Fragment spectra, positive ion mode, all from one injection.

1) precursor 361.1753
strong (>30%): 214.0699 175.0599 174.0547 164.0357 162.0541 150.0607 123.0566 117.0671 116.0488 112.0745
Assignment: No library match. Formula: undetermined. Small ions: 116.0488 C8H6N+. It comes off at 550 s.

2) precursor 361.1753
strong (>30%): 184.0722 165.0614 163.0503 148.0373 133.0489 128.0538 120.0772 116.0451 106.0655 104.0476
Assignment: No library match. Formula: undetermined. Small ions: 133.0489 C5H9O4+. It comes off at 545 s.

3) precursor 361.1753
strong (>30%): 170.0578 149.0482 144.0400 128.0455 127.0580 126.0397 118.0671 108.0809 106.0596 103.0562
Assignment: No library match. Formula: undetermined. Small ions: 108.0809 C7H10N+. It comes off at 525 s.

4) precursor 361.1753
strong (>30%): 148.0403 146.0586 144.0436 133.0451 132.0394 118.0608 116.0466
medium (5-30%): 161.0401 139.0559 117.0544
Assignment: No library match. Formula: undetermined. Small ions: 117.0544 C5H9O3+. It comes off at 555 s.

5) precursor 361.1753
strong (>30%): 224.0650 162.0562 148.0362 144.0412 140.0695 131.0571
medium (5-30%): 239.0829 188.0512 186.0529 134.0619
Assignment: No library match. Formula: undetermined. It comes off at 534 s.

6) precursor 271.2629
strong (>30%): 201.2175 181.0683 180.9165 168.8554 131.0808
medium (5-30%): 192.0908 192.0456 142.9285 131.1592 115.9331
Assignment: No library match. Formula: undetermined. It comes off at 523 s.

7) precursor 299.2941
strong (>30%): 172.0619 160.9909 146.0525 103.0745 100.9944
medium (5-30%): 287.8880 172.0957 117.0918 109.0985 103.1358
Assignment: Likely formula C19H38O2 ([M+H]+, ion C19H39O2+). Much of the strong signal is not assigned to this ion. It comes off at 510 s.

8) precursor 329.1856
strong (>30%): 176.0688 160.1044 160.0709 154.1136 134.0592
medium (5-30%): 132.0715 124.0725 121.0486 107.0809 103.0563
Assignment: Ion formula probably C19H25N2O3+. This scan alone may not settle the call. Much of the strong signal is not assigned to this ion. It comes off at 591 s.

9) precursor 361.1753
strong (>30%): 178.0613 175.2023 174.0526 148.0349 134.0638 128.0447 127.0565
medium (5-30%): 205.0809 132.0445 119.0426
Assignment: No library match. Formula: undetermined. It comes off at 550 s.

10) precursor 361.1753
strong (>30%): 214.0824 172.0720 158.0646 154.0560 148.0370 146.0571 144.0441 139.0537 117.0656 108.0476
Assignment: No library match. Formula: undetermined. Small ions: 117.0656 C4H9N2O2+. It comes off at 529 s.

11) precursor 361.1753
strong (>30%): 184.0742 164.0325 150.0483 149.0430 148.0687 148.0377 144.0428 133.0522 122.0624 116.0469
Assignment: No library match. Formula: undetermined. It comes off at 519 s.

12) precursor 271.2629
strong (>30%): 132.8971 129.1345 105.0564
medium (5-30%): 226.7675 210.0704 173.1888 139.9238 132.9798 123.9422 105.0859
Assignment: Ion formula probably C17H35O2+. This scan alone may not settle the call. Much of the strong signal is not assigned to this ion. It comes off at 386 s.

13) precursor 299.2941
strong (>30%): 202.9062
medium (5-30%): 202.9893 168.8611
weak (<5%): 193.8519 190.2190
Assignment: Ion formula probably C19H39O2+. Much of the strong signal is not assigned to this ion. It comes off at 367 s.

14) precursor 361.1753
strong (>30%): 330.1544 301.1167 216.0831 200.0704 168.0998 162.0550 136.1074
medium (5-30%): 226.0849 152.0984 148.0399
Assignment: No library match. Formula: undetermined. It comes off at 554 s.

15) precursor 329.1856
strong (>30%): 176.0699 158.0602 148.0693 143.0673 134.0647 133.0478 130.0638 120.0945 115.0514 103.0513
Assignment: Ion formula probably C19H25N2O3+. It comes off at 586 s.

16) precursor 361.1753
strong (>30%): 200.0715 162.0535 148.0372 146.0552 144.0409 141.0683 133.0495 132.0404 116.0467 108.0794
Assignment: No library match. Formula: undetermined. Small ions: 133.0495 C5H9O4+. It comes off at 524 s.

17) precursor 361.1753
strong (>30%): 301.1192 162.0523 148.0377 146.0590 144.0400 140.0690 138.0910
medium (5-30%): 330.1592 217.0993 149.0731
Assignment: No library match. Formula: undetermined. Small ions: 138.0910 C8H12NO+. It comes off at 528 s.

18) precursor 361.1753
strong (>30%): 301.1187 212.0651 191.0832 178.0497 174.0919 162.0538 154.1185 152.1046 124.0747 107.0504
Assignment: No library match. Formula: undetermined. It comes off at 549 s.

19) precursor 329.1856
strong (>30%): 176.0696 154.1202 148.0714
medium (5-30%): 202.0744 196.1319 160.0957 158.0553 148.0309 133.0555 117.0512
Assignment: Likely formula C19H24N2O3 ([M+H]+, ion C19H25N2O3+). It comes off at 586 s.

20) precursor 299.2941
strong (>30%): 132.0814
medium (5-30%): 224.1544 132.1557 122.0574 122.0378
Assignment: Ion formula probably C19H39O2+. Much of the strong signal is not assigned to this ion. It comes off at 412 s.

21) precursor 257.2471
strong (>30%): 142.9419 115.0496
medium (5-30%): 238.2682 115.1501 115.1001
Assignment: Ion formula probably C16H33O2+. Much of the strong signal is not assigned to this ion. It comes off at 413 s.

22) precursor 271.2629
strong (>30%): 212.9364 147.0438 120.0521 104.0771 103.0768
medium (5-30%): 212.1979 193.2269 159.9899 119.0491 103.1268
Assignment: Ion formula probably C17H35O2+. It comes off at 579 s.

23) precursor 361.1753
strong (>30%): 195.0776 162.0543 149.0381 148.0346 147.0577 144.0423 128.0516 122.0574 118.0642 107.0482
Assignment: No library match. Formula: undetermined. Small ions: 118.0642 C8H8N+. It comes off at 515 s.

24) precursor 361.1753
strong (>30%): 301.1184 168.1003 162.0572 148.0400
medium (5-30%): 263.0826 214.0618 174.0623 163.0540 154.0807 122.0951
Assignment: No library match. Formula: undetermined. Small ions: 163.0540 C13H7+. It comes off at 524 s.

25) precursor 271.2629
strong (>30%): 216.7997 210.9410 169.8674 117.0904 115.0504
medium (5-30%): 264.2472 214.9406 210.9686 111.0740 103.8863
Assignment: Ion formula probably C17H35O2+. Much of the strong signal is not assigned to this ion. It comes off at 355 s.

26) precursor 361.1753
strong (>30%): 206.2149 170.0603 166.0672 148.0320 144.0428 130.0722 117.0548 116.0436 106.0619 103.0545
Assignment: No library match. Formula: undetermined. It comes off at 545 s.

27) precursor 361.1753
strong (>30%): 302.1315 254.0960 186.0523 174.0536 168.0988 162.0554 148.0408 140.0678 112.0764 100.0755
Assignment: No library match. Formula: undetermined. Small ions: 100.0755 C5H10NO+. It comes off at 515 s.

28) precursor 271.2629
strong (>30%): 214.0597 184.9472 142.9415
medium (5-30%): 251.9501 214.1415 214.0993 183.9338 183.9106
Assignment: Ion formula probably C17H35O2+. This scan alone may not settle the call. Much of the strong signal is not assigned to this ion. It comes off at 305 s.

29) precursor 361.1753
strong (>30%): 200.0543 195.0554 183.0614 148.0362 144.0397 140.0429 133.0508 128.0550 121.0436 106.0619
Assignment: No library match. Formula: undetermined. Small ions: 133.0508 C6H5N4+. It comes off at 515 s.

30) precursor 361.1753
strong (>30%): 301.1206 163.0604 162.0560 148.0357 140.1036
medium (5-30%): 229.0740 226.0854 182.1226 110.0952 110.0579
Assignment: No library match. Formula: undetermined. It comes off at 534 s.

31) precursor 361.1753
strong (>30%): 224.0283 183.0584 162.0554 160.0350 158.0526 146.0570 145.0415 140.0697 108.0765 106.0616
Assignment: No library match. Formula: undetermined. Small ions: 140.0697 C7H10NO2+. It comes off at 560 s.

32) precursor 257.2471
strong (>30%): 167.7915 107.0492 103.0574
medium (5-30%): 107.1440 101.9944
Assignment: Ion formula probably C16H33O2+. Much of the strong signal is not assigned to this ion. It comes off at 368 s.

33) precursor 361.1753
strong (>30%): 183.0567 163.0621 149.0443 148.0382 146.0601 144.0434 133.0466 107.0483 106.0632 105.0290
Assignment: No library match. Formula: undetermined. Small ions: 149.0443 C5H9O5+, 107.0483 C7H7O+. It comes off at 528 s.

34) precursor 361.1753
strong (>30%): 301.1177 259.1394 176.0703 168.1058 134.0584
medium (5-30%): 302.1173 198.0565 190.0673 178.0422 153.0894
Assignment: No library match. Formula: undetermined. It comes off at 565 s.

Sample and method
Organism or sample type: Mostuea brunonis
MS platform: Agilent 6530 QTOF
Preparation in this study: Stem alkaloid extract analysed on an Agilent 6530 QTOF.
This injection: method: Agilent 6530 QTOF; material: stem; extract: alkaloid extract
Data set: Mostuea brunonis stem alkaloid extract
Tags: Alkaloid, sarpagane, Gelsemiaceae
